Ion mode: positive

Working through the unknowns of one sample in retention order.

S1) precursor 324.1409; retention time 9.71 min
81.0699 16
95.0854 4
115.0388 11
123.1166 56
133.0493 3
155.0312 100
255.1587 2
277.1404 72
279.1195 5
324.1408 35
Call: Small ions: 123.1166 C9H15+, 115.0388 C5H7O3+, 81.0699 C6H9+. No formula scored well. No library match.

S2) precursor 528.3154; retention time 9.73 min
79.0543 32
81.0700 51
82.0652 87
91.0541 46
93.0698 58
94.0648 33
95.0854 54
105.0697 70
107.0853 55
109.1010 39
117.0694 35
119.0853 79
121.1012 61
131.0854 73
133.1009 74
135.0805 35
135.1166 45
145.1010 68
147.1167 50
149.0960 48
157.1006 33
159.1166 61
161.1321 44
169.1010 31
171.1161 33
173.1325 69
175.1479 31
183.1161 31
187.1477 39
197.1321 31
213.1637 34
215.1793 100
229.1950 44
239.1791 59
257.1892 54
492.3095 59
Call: Small ions: 131.0854 C10H11+, 119.0853 C9H11+, 82.0652 C5H8N+. No formula scored well. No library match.

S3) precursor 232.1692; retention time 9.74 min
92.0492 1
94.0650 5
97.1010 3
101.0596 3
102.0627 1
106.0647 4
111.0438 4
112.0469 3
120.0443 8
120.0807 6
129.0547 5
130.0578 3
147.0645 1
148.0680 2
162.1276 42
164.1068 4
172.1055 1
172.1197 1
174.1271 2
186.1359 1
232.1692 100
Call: Small ions: 162.1276 C11H16N+, 120.0807 C8H10N+, 94.0650 C6H8N+. No formula scored well. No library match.

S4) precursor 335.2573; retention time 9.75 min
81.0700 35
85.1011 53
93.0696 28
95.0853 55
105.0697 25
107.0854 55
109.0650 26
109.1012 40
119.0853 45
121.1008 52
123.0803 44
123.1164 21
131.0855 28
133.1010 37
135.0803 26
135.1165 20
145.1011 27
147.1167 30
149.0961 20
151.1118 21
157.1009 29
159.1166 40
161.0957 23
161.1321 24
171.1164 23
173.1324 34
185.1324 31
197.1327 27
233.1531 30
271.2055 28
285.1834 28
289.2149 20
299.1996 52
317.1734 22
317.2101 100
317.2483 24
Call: Small ions: 107.0854 C8H11+, 95.0853 C7H11+, 85.1011 C6H13+. No formula scored well. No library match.

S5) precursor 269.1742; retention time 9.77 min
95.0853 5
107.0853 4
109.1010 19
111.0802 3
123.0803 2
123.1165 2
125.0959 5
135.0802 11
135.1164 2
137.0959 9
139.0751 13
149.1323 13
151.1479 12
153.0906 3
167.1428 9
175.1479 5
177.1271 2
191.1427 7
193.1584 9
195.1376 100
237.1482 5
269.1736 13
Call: Small ions: 151.1479 C11H19+, 149.1323 C11H17+, 109.1010 C8H13+. No formula scored well. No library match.

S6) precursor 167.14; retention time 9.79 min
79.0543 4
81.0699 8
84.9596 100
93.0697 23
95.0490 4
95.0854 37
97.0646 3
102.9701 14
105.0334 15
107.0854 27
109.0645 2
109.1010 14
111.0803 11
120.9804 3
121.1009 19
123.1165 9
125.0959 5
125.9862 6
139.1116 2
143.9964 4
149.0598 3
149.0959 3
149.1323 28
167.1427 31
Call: Small ions: 107.0854 C8H11+, 95.0854 C7H11+, 93.0697 C7H9+. No formula scored well. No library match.

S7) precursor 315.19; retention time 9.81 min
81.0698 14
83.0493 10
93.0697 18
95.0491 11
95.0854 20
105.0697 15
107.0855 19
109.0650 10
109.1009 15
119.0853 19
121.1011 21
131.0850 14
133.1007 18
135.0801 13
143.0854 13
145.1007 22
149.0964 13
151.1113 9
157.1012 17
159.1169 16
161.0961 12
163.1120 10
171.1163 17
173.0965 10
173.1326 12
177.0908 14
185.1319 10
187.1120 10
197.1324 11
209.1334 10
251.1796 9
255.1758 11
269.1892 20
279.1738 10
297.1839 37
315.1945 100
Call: Small ions: 121.1011 C9H13+, 107.0855 C8H11+, 95.0854 C7H11+. No formula scored well. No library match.

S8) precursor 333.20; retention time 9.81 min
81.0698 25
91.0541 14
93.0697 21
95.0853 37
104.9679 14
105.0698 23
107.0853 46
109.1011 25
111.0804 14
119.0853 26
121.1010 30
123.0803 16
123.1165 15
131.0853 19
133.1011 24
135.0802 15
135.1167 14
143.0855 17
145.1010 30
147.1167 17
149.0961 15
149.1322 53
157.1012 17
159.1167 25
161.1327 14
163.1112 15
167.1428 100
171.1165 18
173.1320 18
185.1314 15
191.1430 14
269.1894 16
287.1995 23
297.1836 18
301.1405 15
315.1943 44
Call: Small ions: 167.1428 C11H19O+, 149.1322 C11H17+, 107.0853 C8H11+. No formula scored well. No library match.

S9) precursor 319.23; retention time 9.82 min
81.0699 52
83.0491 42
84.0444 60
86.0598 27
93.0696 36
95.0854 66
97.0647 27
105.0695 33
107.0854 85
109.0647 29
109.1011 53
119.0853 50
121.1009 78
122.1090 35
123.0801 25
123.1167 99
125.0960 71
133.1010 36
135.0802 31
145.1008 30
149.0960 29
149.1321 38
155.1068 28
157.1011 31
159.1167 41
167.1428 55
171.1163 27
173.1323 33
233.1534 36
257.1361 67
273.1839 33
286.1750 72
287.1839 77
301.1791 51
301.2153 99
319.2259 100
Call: Tentative composition C16H32NO5+. What was isolated is the M+1 isotope of that ion.

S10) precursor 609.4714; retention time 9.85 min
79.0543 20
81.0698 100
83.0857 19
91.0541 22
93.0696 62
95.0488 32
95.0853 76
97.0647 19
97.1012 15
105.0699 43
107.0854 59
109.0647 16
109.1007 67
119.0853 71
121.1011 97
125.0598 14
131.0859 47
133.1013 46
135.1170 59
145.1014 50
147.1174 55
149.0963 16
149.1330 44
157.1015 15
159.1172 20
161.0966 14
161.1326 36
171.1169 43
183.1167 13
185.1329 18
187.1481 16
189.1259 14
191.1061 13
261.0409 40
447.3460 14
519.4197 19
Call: Small ions: 121.1011 C9H13+, 95.0853 C7H11+, 81.0698 C6H9+. No formula scored well. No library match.

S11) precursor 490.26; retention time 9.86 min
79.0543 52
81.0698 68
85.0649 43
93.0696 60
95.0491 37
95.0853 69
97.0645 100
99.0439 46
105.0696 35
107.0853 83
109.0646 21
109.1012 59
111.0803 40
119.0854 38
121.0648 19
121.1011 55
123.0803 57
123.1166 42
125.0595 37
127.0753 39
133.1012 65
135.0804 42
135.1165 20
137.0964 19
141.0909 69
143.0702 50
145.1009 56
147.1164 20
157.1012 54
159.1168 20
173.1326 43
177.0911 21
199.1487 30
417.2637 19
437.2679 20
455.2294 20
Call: Small ions: 141.0909 C8H13O2+, 107.0853 C8H11+, 97.0645 C6H9O+. No formula scored well. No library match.

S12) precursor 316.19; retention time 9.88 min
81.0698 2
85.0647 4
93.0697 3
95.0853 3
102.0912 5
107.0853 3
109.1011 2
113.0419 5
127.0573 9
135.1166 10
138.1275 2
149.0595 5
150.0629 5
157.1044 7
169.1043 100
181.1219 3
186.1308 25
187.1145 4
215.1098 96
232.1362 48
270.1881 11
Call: Small ions: 135.1166 C10H15+, 102.0912 C5H12NO+. No formula scored well. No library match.

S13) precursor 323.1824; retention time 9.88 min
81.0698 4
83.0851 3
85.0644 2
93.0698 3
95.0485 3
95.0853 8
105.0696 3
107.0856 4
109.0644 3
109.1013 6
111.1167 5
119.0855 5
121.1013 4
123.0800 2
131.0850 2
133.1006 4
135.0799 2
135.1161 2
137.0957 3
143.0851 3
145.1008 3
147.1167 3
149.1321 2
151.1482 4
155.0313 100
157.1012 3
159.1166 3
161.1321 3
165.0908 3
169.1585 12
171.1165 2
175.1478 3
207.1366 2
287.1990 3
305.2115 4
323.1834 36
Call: Small ions: 169.1585 C11H21O+, 109.1013 C8H13+, 95.0853 C7H11+. No formula scored well. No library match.

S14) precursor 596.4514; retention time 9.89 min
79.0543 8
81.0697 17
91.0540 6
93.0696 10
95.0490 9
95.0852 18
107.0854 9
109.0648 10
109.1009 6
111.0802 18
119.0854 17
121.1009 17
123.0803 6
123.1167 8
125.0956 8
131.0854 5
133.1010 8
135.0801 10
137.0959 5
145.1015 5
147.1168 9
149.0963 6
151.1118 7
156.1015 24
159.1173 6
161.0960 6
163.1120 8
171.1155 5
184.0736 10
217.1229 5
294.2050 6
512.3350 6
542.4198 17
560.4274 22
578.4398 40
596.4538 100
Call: Small ions: 156.1015 C8H14NO2+, 111.0802 C7H11O+, 95.0852 C7H11+. No formula scored well. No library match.

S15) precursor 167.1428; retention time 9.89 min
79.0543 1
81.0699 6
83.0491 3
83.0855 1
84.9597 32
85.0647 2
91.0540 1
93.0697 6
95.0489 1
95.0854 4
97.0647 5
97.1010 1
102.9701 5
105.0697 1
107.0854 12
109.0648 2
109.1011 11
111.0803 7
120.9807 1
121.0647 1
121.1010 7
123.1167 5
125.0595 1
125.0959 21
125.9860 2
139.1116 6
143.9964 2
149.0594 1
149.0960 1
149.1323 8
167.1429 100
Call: Small ions: 125.0959 C8H13O+, 109.1011 C8H13+, 107.0854 C8H11+. No formula scored well. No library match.

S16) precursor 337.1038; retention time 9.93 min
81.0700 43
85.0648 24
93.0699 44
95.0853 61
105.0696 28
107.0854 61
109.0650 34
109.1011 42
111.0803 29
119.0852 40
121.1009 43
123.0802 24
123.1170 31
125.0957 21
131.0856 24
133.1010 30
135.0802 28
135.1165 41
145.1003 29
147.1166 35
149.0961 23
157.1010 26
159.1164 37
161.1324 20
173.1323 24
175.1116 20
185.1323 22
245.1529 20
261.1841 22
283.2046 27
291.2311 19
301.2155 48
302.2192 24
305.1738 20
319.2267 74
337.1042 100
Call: Small ions: 107.0854 C8H11+, 95.0853 C7H11+, 93.0699 C7H9+. No formula scored well. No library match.
